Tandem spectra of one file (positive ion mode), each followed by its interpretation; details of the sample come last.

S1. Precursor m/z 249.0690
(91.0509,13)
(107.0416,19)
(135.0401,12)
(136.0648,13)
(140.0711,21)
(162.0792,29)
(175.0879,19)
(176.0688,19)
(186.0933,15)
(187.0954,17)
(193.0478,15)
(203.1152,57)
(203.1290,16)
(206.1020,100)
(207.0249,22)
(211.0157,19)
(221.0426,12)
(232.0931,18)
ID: Unassigned. Eluted at 2.8 min.

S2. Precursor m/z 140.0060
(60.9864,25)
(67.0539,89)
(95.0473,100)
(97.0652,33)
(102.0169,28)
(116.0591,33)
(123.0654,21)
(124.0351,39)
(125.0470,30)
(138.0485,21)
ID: Unassigned. Eluted at 2.9 min.

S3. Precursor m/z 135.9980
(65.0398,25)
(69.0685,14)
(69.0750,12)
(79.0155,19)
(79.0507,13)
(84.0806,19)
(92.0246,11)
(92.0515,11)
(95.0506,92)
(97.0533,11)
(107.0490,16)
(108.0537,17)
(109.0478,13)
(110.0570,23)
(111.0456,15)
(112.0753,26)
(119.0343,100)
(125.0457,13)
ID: No annotation. Eluted at 2.9 min.

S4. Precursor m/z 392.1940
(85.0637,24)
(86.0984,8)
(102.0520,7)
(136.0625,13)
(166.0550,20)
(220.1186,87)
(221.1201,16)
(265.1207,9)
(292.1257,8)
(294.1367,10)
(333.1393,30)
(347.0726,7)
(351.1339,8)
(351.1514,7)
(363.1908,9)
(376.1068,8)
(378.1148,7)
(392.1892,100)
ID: Ion C18H26N5O5+, likely [M+H]+ of C18H25N5O5; structure open. Confidence 0.74. Eluted at 2.7 min.
Possible structures for C18H25N5O5 [M+H]+ (probability): CC1(C)OC2C(CO)OC(n3cnc4c(NC5CCCOC5)ncnc43)C2O1 7%; CC1(C)OC2C(CO)OC(n3cnc4c(NC5CCOCC5)ncnc43)C2O1 6%; CC1(C)OC2C(CO)OC(n3cnc4c(NC5CCC(O)C5)ncnc43)C2O1 4%; CC1(C)OC2C(CO)OC(n3cnc4c(NC5CCCC5O)ncnc43)C2O1 4%; other 79%
Annotated peaks: 392.1892 C18H26N5O5+ (precursor); 363.1908 C17H25N5O4+•; 294.1367 C16H16N5O+ (loss of C2H10O4); 265.1207 C16H15N3O+•; 220.1186 C9H18NO5+; 136.0625 C5H6N5+

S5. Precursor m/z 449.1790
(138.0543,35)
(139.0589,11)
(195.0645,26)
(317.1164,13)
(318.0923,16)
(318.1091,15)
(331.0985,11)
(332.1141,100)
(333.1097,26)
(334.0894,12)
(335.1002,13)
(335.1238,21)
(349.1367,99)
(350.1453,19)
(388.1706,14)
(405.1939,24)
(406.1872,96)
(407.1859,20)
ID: Unknown. Eluted at 2.9 min.

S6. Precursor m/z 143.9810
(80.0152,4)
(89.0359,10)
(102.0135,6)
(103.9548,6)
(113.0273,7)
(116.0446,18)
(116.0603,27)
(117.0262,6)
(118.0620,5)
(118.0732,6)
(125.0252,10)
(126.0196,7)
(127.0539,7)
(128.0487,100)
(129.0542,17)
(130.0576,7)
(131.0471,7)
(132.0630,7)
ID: No annotation. Eluted at 2.6 min.

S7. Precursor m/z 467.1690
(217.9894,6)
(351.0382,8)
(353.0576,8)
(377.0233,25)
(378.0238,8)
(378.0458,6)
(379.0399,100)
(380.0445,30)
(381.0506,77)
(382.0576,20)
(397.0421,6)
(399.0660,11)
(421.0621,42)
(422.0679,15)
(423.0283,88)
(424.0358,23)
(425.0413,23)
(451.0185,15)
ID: Best ion formula, uncertain: C24H28NaO8+. Some main peaks are unassigned, so the spectrum may be mixed. Eluted at 2.6 min.

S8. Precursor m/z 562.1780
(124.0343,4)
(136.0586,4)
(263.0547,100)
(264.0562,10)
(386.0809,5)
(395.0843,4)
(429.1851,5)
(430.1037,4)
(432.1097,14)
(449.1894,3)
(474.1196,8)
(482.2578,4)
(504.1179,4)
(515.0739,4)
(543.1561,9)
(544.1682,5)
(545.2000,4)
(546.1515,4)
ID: Ranked ion formulas (unconfirmed): C27H30ClFN3O7+ (score 0.14, explains 70%). Eluted at 2.9 min.

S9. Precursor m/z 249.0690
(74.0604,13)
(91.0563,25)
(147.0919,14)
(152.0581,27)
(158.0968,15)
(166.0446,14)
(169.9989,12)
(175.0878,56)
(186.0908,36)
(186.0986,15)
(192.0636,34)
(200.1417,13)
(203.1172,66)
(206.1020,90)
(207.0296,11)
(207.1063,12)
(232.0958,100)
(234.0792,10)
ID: Fragments with one fitting formula: 158.0968 C11H12N+, 147.0919 C9H11N2+. Eluted at 2.7 min.

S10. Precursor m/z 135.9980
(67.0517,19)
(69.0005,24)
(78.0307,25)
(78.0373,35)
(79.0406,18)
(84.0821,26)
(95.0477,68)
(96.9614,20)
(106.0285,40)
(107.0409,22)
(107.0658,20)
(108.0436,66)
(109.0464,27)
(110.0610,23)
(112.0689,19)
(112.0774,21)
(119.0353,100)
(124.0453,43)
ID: Unassigned. Eluted at 2.9 min.

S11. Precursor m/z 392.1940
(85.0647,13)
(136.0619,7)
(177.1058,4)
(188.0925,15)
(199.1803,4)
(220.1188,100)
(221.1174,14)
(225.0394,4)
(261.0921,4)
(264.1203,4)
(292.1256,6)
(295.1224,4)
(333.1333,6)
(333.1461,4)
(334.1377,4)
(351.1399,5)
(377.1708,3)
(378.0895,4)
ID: Best ion formula, uncertain: C18H26N5O5+. Confidence 0.57. Eluted at 2.7 min.
Annotated peaks: 333.1461 C17H21N2O5+ (loss of CH5N3); 221.1174 C13H17O3+; 188.0925 C8H14NO4+; 136.0619 C5H6N5+; 85.0647 C5H9O+

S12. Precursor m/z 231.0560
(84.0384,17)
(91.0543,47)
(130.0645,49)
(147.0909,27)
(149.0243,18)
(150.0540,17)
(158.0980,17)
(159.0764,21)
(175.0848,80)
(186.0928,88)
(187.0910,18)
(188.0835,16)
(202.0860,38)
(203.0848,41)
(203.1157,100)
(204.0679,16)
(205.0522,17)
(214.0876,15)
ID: Fragments with one fitting formula: 91.0543 C7H7+. Eluted at 2.9 min.

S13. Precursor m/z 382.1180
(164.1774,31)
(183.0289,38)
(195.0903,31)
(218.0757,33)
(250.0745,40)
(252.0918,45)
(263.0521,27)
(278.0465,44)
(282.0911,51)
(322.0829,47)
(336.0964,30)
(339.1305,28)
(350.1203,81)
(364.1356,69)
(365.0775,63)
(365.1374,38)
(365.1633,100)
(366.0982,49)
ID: Mass differences fit C5H8O4 to 250.0745. Eluted at 2.9 min.

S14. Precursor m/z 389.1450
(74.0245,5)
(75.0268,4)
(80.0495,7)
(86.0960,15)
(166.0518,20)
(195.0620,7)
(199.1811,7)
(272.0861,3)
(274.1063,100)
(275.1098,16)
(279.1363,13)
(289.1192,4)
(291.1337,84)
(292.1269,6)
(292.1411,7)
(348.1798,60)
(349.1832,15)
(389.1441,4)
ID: Fragments with one fitting formula: 86.0960 C5H12N+, 80.0495 C5H6N+, 74.0245 C2H4NO2+. Eluted at 2.6 min.

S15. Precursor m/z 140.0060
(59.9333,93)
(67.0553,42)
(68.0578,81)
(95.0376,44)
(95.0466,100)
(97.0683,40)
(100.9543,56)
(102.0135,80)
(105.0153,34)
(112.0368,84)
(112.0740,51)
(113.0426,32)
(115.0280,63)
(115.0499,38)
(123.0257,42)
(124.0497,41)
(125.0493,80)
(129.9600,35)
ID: Unassigned. Eluted at 2.9 min.

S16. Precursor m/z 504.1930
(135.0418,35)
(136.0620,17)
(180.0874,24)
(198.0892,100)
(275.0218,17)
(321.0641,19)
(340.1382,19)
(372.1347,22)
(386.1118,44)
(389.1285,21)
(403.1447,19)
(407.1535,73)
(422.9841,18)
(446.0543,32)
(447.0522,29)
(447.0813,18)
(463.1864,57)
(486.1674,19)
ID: Mass differences fit C12H20O10 to 180.0874. Fragments with one fitting formula: 136.0620 C5H6N5+. Eluted at 2.7 min.

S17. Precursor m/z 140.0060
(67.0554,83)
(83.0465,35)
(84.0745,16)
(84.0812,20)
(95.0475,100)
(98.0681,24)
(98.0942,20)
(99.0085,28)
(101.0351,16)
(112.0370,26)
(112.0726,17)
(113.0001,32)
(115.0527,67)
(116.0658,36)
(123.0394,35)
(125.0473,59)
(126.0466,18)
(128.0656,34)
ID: Not annotated. Eluted at 2.9 min.

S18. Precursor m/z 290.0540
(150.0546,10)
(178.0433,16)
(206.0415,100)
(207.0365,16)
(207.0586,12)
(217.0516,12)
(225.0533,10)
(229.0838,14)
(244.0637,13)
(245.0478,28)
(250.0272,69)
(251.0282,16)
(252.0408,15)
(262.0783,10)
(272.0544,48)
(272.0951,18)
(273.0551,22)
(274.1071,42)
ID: Unassigned. Eluted at 2.6 min.

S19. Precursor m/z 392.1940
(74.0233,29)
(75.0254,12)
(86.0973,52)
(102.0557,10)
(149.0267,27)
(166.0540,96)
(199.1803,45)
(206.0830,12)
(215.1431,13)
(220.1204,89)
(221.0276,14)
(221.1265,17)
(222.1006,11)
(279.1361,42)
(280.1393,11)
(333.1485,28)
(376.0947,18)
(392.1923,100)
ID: Best ion formula, uncertain: C18H26N5O5+. A better scan would help confirm this. Confidence 0.72. Eluted at 2.7 min.
Possible structures for C18H25N5O5 [M+H]+ (probability): CC1(C)OC2C(CO)OC(n3cnc4c(NC5CCCOC5)ncnc43)C2O1 4%; CC1(C)OC2C(CO)OC(n3cnc4c(NC5CCOCC5)ncnc43)C2O1 4%; CC1(C)OC2C(CO)OC(n3cnc4c(NC5CCC(O)C5)ncnc43)C2O1 3%; CC1(C)OC2C(CO)OC(n3cnc4c(NC5CCCC5O)ncnc43)C2O1 3%; other 86%
Annotated peaks: 392.1923 C18H26N5O5+ (precursor); 279.1361 C17H17N3O+•; 222.1006 C11H14N2O3+•; 220.1204 C10H14N5O+; 215.1431 C15H19O+; 102.0557 C4H8NO2+; 86.0973 C5H12N+; 74.0233 C2H4NO2+

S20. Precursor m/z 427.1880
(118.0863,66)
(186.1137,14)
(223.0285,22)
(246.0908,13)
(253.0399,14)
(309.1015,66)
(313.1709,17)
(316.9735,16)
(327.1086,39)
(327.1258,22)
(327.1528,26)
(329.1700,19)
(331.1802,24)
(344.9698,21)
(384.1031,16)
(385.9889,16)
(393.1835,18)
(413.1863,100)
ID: Fragments with one fitting formula: 118.0863 C5H12NO2+. Eluted at 2.7 min.

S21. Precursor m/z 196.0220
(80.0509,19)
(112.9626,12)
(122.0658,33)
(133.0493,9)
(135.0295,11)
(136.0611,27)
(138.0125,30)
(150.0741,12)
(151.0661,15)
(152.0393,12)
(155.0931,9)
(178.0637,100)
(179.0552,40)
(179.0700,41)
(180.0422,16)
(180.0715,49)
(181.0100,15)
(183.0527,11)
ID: No confident match or formula. Eluted at 2.8 min.

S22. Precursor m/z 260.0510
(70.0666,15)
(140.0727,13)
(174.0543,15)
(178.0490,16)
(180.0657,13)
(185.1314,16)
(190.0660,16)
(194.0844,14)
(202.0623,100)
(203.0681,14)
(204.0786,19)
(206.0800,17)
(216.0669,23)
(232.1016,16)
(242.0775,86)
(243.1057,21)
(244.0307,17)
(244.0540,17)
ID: Best ion formula, uncertain: C15H11NNaS+. Eluted at 2.9 min.

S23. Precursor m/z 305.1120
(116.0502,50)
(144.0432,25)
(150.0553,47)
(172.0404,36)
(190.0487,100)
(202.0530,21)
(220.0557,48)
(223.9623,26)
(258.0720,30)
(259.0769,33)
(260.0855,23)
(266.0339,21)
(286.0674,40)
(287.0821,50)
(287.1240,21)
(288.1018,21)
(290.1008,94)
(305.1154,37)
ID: Fragments with one fitting formula: 116.0502 C8H6N+. Eluted at 2.8 min.

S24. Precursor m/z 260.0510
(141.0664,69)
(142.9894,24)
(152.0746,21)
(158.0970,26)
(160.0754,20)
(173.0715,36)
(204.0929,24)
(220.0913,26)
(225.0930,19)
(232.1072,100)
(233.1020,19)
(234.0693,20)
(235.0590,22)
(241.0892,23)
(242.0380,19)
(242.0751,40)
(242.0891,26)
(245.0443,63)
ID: Not annotated. Eluted at 2.8 min.

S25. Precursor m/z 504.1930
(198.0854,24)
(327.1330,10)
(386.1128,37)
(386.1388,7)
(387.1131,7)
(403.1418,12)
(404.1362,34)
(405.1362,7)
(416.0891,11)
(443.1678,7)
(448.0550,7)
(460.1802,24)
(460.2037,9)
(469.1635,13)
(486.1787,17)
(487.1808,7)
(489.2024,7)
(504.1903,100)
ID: Ranked ion formulas (unconfirmed): C26H29F3N3O2S+ (score 0.55, explains 74%). Top candidate: [M+H]+ of C26H28F3N3O2S. Assuming C26H29F3N3O2S+: peaks explained: 460.2037 C25H29F3N3S+, 403.1418 C25H18F3N2+, 387.1131 C21H18F3N2S+, 198.0854 C6H11F3N3O+. Mass differences fit CO2 to 460.2037. Eluted at 2.7 min.

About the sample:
Organism or sample type: Lecanicillium psalliotae
MS platform: Xevo TQ MS
Study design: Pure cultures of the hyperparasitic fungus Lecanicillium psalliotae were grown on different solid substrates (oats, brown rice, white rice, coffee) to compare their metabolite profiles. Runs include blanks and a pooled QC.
Sample metadata: medium: brown rice; strain: H35
Data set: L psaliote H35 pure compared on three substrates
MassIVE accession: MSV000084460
